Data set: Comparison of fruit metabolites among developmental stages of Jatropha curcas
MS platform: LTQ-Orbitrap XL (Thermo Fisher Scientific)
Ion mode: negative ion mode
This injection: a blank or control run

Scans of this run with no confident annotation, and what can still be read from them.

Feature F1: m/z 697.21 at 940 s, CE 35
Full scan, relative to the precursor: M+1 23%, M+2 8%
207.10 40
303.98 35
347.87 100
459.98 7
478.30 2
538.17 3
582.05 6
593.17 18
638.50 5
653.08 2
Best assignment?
Tentative composition C32H37N6O8S2-. This ion alone may not settle the call.

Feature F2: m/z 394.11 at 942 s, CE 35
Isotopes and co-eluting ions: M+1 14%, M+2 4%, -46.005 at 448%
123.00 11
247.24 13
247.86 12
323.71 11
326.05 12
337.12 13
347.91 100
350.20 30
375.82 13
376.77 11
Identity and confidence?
Tentative composition C17H20N3O6S-. This ion alone may not settle the call.

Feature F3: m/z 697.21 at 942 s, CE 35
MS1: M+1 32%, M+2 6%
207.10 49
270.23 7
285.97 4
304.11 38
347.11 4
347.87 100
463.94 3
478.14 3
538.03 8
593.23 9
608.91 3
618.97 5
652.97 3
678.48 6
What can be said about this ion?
Tentative composition C32H37N6O8S2-. This ion alone may not settle the call.

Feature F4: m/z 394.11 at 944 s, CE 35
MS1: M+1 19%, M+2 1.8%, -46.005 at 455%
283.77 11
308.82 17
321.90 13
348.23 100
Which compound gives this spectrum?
Tentative composition C17H20N3O6S-. This ion alone may not settle the call.

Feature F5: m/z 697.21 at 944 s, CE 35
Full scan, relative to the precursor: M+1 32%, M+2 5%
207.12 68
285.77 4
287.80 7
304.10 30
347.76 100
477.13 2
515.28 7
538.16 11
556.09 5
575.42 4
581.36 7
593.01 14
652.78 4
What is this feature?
Tentative composition C32H37N6O8S2-. This ion alone may not settle the call.

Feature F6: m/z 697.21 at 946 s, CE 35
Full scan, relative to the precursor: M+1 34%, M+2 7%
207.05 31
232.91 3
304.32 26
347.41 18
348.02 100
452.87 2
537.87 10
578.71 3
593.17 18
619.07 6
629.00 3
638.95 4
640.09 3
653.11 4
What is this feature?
[2M-H]- of C16H19N3O4S; a weak lead is Ampicillin, CC1(C)SC2C(NC(=O)C(N)c3ccccc3)C(=O)N2C1C(=O)O or something close to it. This ion alone may not settle the call. (p = 0.51)

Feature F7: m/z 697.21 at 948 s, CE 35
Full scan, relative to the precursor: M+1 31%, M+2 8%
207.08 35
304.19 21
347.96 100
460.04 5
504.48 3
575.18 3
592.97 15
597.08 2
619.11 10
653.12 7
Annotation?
[2M-H]- of C16H19N3O4S; a weak lead is Ampicillin, CC1(C)SC2C(NC(=O)C(N)c3ccccc3)C(=O)N2C1C(=O)O or something close to it. This ion alone may not settle the call. (p = 0.61)

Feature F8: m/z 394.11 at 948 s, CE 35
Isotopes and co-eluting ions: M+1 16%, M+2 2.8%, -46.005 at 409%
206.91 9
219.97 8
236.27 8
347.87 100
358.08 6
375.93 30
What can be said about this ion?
Tentative composition C17H20N3O6S-. This ion alone may not settle the call.

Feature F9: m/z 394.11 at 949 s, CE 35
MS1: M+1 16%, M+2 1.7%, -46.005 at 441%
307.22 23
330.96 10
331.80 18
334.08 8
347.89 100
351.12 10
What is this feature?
Tentative composition C17H20N3O6S-. This ion alone may not settle the call.

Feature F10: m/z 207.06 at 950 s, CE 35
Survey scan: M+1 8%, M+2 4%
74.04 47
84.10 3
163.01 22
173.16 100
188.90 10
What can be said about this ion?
Tentative composition C10H11N2OS-. Possibly formed in the source.

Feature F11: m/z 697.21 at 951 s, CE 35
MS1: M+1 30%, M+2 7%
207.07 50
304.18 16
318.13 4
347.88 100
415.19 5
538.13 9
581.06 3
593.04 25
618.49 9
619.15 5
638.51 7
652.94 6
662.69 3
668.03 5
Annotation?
Tentative composition C32H37N6O8S2-. This ion alone may not settle the call.

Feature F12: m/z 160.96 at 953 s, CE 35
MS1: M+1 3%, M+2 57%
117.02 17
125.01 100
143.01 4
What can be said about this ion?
Composition C6H3Cl2O-; not identified further. Possibly formed in the source.

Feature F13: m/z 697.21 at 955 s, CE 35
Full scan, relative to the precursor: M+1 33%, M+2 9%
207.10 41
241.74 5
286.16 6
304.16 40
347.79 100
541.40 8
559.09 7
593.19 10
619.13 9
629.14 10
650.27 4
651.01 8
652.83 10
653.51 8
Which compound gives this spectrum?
Tentative composition C32H37N6O8S2-. This ion alone may not settle the call. (p = 0.74)

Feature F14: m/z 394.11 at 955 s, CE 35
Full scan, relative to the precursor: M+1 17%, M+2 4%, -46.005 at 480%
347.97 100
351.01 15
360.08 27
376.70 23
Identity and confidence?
Tentative composition C17H20N3O6S-. This ion alone may not settle the call.

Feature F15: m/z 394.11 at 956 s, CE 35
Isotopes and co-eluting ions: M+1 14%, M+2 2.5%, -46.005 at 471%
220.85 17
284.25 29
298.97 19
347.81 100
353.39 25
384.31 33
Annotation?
Tentative composition C17H20N3O6S-. This ion alone may not settle the call.

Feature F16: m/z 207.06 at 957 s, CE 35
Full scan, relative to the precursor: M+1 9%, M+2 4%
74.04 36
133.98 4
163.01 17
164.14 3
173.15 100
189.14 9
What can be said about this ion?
Tentative composition C10H11N2OS-. Possibly formed in the source.

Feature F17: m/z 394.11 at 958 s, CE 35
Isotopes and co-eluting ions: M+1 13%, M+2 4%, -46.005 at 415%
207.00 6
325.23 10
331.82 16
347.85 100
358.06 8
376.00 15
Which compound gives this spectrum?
Tentative composition C17H20N3O6S-. This ion alone may not settle the call.

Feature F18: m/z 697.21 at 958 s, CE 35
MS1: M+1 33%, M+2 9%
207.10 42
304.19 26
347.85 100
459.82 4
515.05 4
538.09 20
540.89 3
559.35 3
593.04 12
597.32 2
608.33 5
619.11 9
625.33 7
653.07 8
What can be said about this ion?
Tentative composition C32H37N6O8S2-. This ion alone may not settle the call.

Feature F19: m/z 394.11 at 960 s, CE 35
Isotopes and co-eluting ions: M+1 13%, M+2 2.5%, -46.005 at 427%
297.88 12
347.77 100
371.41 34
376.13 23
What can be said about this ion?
Tentative composition C17H20N3O6S-. This ion alone may not settle the call.

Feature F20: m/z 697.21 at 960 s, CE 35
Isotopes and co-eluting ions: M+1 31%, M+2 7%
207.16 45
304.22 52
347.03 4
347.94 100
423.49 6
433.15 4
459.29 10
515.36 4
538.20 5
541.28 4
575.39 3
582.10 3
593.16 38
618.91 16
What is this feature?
[2M-H]- of C16H19N3O4S; a weak lead is Ampicillin, CC1(C)SC2C(NC(=O)C(N)c3ccccc3)C(=O)N2C1C(=O)O or something close to it. This ion alone may not settle the call. (p = 0.57)

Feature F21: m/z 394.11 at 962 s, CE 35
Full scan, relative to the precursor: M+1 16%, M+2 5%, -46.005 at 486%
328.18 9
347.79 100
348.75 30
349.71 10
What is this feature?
Tentative composition C17H20N3O6S-. This ion alone may not settle the call.

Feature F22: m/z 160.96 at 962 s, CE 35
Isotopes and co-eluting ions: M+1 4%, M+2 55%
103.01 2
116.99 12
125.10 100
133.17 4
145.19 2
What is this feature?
Tentative composition C6H3Cl2O-. Possibly formed in the source.

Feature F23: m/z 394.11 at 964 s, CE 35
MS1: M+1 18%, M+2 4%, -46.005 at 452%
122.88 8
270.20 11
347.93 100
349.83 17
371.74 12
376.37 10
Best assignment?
Tentative composition C17H20N3O6S-. This ion alone may not settle the call.

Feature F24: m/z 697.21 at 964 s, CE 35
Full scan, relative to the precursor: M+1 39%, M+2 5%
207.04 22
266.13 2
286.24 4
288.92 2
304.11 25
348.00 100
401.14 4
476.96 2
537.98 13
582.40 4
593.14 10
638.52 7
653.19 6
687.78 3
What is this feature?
[2M-H]- of C16H19N3O4S; a weak lead is Ampicillin, CC1(C)SC2C(NC(=O)C(N)c3ccccc3)C(=O)N2C1C(=O)O or something close to it. This ion alone may not settle the call. (p = 0.57)

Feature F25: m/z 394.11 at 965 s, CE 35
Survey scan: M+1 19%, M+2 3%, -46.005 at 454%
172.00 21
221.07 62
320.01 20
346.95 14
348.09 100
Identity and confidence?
Tentative composition C17H20N3O6S-. This ion alone may not settle the call.

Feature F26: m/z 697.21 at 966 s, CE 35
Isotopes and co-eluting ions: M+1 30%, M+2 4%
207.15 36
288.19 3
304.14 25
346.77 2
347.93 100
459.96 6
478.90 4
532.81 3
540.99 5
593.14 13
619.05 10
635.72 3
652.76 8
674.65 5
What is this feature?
[2M-H]- of C16H19N3O4S; a weak lead is Ampicillin, CC1(C)SC2C(NC(=O)C(N)c3ccccc3)C(=O)N2C1C(=O)O or something close to it. This ion alone may not settle the call. (p = 0.54)

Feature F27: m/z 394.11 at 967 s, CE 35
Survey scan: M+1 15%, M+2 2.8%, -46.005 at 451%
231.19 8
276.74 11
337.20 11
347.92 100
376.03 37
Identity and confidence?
Tentative composition C17H20N3O6S-. This ion alone may not settle the call.

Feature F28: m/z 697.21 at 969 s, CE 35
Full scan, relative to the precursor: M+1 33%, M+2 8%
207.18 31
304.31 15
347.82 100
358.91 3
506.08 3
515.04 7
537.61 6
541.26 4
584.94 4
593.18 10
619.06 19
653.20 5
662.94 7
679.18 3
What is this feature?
Tentative composition C32H37N6O8S2-. This ion alone may not settle the call.

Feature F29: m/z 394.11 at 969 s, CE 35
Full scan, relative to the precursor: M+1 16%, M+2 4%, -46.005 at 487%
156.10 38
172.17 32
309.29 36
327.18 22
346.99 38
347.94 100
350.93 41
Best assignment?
Tentative composition C17H20N3O6S-. This ion alone may not settle the call.
